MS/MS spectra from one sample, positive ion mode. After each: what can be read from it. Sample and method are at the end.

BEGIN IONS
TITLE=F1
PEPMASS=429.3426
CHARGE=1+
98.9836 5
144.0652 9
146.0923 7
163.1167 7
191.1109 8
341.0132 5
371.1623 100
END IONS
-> Small ions: 146.0923 C5H12N3O2+, 144.0652 C6H10NO3+. Elutes at 6.9 min.

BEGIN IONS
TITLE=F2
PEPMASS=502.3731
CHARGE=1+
121.0647 53 C8H9O+
133.0858 100
147.0804 14 C10H11O+
149.0961 5 C10H13O+
163.1121 4
165.0910 76 C10H13O2+
167.1064 3
177.1121 26
191.1063 3
209.1170 31 C12H17O3+
247.2057 50 C17H27O+
271.1537 9 C14H23O5+
291.2318 87
315.1804 7 C16H27O6+
335.2585 5
359.2061 48 C18H31O7+
361.2737 6
485.3474 9 C27H49O7+ (NH3 lost)
END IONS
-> [M+NH4]+ of C27H48O7; a weak lead is CCCCCCCCCc1ccc(OCCOCCOCCOCCOCCOCCO)cc1 or something close to it. (p = 0.52). Elutes at 6.8 min.
Ranked candidates for C27H48O7 [M+NH4]+: CCCCCCCCCc1ccc(OCCOCCOCCOCCOCCOCCO)cc1: 37% | CCCCCCC(C)(C)c1ccc(OCCOCCOCCOCCOCCOCCO)cc1: 29% | CCC(C)CCC(CC)c1ccc(OCCOCCOCCOCCOCCOCCO)cc1: 4% | not listed: 30%

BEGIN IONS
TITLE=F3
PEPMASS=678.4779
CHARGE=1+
121.0647 19 C8H9O+
131.0704 8 C6H11O3+
133.0859 100 C6H13O3+
135.0805 4
147.0804 15 C10H11O+
149.0961 8 C10H13O+
163.1119 5 C11H15O+
165.0910 22 C10H13O2+
175.0963 5 C8H15O4+
177.1120 20 C8H17O4+
191.1066 6 C12H15O2+
193.1222 5 C12H17O2+
209.1171 8 C12H17O3+
247.2057 65 C17H27O+
273.2214 8 C19H29O+
289.2524 4
291.2319 85 C19H31O2+
335.2579 4
END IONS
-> [M+NH4]+ of C35H64O11; a weak lead is CCCCCCCCCc1ccc(OCCOCCOCCOCCOCCOCCOCCOCCOCCOCCO)cc1 or something close to it. Likely class: Phenol ethers. (p = 0.53). Elutes at 6.4 min.
Ranked candidates for C35H64O11 [M+NH4]+: CCCCCCCCCc1ccc(OCCOCCOCCOCCOCCOCCOCCOCCOCCOCCO)cc1: 34% | CC(C)CC(C)CC(C)c1ccc(OCCOCCOCCOCCOCCOCCOCCOCCOCCOCCO)cc1: 6% | CCC(C)CCC(CC)c1ccc(OCCOCCOCCOCCOCCOCCOCCOCCOCCOCCO)cc1: 6% | CCCCCCC(C)(C)c1ccc(OCCOCCOCCOCCOCCOCCOCCOCCOCCOCCO)cc1: 4% | CC(C)CCCCCCc1ccc(OCCOCCOCCOCCOCCOCCOCCOCCOCCOCCO)cc1: 3% | not listed: 47%

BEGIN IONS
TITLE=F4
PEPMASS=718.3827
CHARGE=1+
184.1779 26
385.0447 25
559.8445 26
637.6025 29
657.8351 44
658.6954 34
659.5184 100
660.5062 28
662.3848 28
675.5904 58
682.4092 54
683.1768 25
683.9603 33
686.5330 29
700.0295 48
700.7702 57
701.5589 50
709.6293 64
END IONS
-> Tentative composition C35H62NO10P2+. Another ion of the same compound would help confirm this. Elutes at 8.7 min.

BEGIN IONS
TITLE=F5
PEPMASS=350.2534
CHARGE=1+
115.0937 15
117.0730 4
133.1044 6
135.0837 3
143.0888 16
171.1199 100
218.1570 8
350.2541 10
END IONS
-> Tentative formulas, best first: C18H40NOS2+ (82% of fragment height). Elutes at 6.6 min.

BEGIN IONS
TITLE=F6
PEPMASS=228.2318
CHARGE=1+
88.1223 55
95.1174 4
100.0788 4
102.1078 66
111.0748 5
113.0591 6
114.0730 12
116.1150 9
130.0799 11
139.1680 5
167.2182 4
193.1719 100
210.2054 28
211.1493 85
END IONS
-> Tentative composition C14H30NO+. A better scan would help confirm this. Much of the strong signal is not assigned to this ion. Elutes at 7.5 min.

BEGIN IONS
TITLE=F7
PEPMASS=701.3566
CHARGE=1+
189.0311 14 C7H10O4P+
241.0626 22 C11H14O4P+
245.0938 39 C11H18O4P+
301.1562 3
401.2086 100 C20H34O6P+
END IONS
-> Tentative composition C35H59O10P2+. (p = 0.75). Elutes at 8.4 min.

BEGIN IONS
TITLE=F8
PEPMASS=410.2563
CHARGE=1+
102.9847 35 C3H3O2S+
120.9954 40 C3H5O3S+
135.0111 100 C4H7O3S+
193.0168 8 C6H9O5S+
207.0323 8 C7H11O5S+
374.3031 5
END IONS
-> Tentative composition C19H40NO6S+. (p = 0.66). Elutes at 7.5 min.
Ranked candidates for C19H36O6S [M+NH4]+: CCCCCCCCCCCCOC(=O)CCS(=O)(=O)CCC(=O)OC (in silico): 15% | not listed: 85%

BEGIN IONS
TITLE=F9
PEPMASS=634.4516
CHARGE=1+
121.0646 22 C8H9O+
131.0703 7 C6H11O3+
133.0858 100 C6H13O3+
147.0805 15 C10H11O+
149.0960 6 C10H13O+
163.1118 5 C11H15O+
165.0910 25 C10H13O2+
175.0965 3
177.1120 26 C8H17O4+
191.1065 6 C12H15O2+
193.1224 3
209.1171 11 C12H17O3+
221.1384 4
247.2056 58 C17H27O+
273.2212 7 C19H29O+
289.2522 3
291.2318 90 C19H31O2+
335.2575 5 C21H35O3+
END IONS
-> Tentatively Nonoxynol-9, CCCCCCCCCc1ccc(OCCOCCOCCOCCOCCOCCOCCOCCOCCO)cc1 (C33H60O10, [M+NH4]+). Likely class: Phenol ethers. (p = 0.52). Elutes at 6.5 min.
Ranked candidates for C33H60O10 [M+NH4]+: Nonoxynol-9, CCCCCCCCCc1ccc(OCCOCCOCCOCCOCCOCCOCCOCCOCCO)cc1: 52% | CCC(C)CCC(CC)c1ccc(OCCOCCOCCOCCOCCOCCOCCOCCOCCO)cc1: 7% | CCC(C)CC(C)(CC)c1ccc(OCCOCCOCCOCCOCCOCCOCCOCCOCCO)cc1: 6% | CCCCCCC(C)(C)c1ccc(OCCOCCOCCOCCOCCOCCOCCOCCOCCO)cc1: 5% | not listed: 30%

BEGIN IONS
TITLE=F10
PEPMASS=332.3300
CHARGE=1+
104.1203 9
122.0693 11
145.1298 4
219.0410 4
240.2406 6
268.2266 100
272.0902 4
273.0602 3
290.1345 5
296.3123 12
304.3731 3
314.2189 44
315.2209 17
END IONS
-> Composition C23H42N+; not identified further. A better scan would help confirm this. Much of the strong signal is not assigned to this ion. Elutes at 7.0 min.

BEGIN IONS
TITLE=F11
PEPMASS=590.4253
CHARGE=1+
121.0647 25 C8H9O+
131.0702 4 C6H11O3+
133.0859 100
147.0805 13 C10H11O+
149.0961 6 C10H13O+
163.1118 4
165.0910 35 C10H13O2+
177.1121 23
191.1066 5 C12H15O2+
193.1223 3
209.1172 13 C12H17O3+
221.1388 3
247.2058 54 C17H27O+
273.2212 7 C19H29O+
291.2319 90 C19H31O2+
335.2578 6
447.2594 6 C22H39O9+
573.4008 3
END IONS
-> [M+NH4]+ of C31H56O9; a weak lead is CCCCCCCCCc1ccc(OCCOCCOCCOCCOCCOCCOCCOCCO)cc1 or something close to it. (p = 0.52). Elutes at 6.5 min.
Ranked candidates for C31H56O9 [M+NH4]+: CCCCCCCCCc1ccc(OCCOCCOCCOCCOCCOCCOCCOCCO)cc1: 32% | CCCCCCC(C)(C)c1ccc(OCCOCCOCCOCCOCCOCCOCCOCCO)cc1: 6% | CCC(C)CCC(CC)c1ccc(OCCOCCOCCOCCOCCOCCOCCOCCO)cc1: 4% | CCCCC(CCCC)c1ccc(OCCOCCOCCOCCOCCOCCOCCOCCO)cc1: 4% | CCCCCC(C)(CC)c1ccc(OCCOCCOCCOCCOCCOCCOCCOCCO)cc1: 3% | not listed: 51%

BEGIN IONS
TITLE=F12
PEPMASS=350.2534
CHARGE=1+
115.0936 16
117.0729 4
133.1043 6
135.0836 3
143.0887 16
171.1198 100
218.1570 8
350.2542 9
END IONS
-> Tentative formulas, best first: C18H40NOS2+ (82% of fragment height). Elutes at 7.7 min.

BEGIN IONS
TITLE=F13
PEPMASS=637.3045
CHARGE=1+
337.0237 7 C11H15O8P2+
393.0865 16 C15H23O8P2+
469.1178 5 C21H27O8P2+
525.1802 39 C25H35O8P2+
581.2426 100 C29H43O8P2+ (C4H8 lost)
637.3058 13 precursor
END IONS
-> Tentative composition C33H51O8P2+. Another ion of the same compound would help confirm this. (p = 0.76). Elutes at 7.8 min.

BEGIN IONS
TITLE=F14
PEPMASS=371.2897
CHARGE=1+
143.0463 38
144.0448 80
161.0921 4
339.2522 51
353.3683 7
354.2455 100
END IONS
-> Composition C20H39N2O4+; not identified further. A better scan would help confirm this. Elutes at 6.9 min.

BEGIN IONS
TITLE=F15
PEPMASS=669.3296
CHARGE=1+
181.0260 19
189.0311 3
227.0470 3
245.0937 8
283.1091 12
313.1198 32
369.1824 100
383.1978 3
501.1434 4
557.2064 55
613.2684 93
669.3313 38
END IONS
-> Losses from the precursor: C4H8 to 613.2684. Tentative formulas, best first: C34H55O9P2+ (100% of fragment height). Elutes at 8.9 min.

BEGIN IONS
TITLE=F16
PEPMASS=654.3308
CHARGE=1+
184.0734 10 C5H15NO4P+
313.1199 3
369.1823 29 C19H30O5P+
393.0884 8
469.0913 5
525.1796 22 C25H35O8P2+
542.2043 9
581.2427 100 C29H43O8P2+ (C4H11N lost)
598.2698 30 C29H46NO8P2+ (C4H8 lost)
637.3060 45 C33H51O8P2+ (NH3 lost)
654.3312 28 precursor
END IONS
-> Tentative composition C33H54NO8P2+. A better scan would help confirm this. (p = 0.77). Elutes at 7.8 min.

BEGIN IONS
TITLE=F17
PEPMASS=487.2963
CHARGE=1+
319.1092 19 C17H20O4P+
375.1720 100 C21H28O4P+
431.2347 14 C25H36O4P+ (C4H8 lost)
END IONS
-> Likely formula C29H43O4P ([M+H]+, ion C29H44O4P+). Likely class: Organic phosphoric acids and derivatives. (p = 0.77). Elutes at 6.5 min.
Ranked candidates for C29H43O4P [M+H]+: CC(C)(C)c1cc2c(c(C(C)(C)C)c1)OP(=O)(O)Oc1c(cc(C(C)(C)C)cc1C(C)(C)C)C2: 52% | not listed: 48%

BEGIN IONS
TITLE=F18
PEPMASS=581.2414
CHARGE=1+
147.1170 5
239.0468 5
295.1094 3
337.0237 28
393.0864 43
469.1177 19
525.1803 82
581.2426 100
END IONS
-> Losses from the precursor: C4H8 to 525.1803. Small ions: 147.1170 C11H15+. Tentative formulas, best first: C29H43O8P2+ (100% of fragment height). Elutes at 8.0 min.

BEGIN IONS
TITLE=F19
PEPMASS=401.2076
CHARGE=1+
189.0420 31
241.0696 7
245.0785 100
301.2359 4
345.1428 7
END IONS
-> Tentative composition C22H34KO4+. Another ion of the same compound would help confirm this. Much of the strong signal is not assigned to this ion. Elutes at 8.6 min.

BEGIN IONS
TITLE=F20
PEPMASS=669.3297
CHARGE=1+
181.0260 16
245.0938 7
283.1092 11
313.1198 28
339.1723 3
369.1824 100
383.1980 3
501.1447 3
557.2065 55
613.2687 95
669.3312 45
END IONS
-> Losses from the precursor: C4H8 to 613.2687. Tentative formulas, best first: C34H55O9P2+ (100% of fragment height). Elutes at 8.2 min.

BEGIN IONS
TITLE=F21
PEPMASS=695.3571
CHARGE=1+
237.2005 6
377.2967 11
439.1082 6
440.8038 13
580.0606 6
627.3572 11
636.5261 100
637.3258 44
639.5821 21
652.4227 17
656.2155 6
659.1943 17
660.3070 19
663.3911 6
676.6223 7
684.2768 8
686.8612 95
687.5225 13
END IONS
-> Tentative composition C35H57N2O8P2+. Another ion of the same compound would help confirm this. Much of the strong signal is not assigned to this ion. Elutes at 7.8 min.

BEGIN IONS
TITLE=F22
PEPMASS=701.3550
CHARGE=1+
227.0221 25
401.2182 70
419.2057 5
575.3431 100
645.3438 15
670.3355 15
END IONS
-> Tentative composition C35H59O10P2+. A better scan would help confirm this. Elutes at 8.9 min.

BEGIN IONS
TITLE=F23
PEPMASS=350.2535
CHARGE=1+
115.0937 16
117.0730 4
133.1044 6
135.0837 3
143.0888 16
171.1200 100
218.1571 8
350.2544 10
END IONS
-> Tentative formulas, best first: C18H40NOS2+ (78% of fragment height). Elutes at 6.9 min.

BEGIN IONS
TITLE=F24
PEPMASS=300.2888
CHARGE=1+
95.0852 12 C7H11+
97.1010 3
109.1011 9 C8H13+
123.1168 5 C9H15+
239.2370 9 C16H31O+ (C2H7NO lost)
282.2791 30 C18H36NO+ (H2O lost)
283.2631 100 C18H35O2+ (NH3 lost)
300.2893 100 precursor
END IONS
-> [M+H]+ of C18H37NO2; probably Palmitoylethanolamide, CCCCCCCCCCCCCCCC(=O)NCCO or a near isomer. Likely class: Organonitrogen compounds. (p = 0.75). Elutes at 8.9 min.
Ranked candidates for C18H37NO2 [M+H]+: Palmitoylethanolamide, CCCCCCCCCCCCCCCC(=O)NCCO: 75% | 2-aminoethyl hexadecanoate, CCCCCCCCCCCCCCCC(=O)OCCN: 4% | not listed: 21%

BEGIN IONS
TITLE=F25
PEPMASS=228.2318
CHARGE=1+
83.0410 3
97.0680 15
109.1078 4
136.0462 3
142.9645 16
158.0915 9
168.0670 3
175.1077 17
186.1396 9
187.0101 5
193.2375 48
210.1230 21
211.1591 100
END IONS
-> Tentative composition C14H30NO+. A better scan would help confirm this. Much of the strong signal is not assigned to this ion. Elutes at 8.3 min.

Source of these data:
Instrument: LTQ Velos ETD
Sample: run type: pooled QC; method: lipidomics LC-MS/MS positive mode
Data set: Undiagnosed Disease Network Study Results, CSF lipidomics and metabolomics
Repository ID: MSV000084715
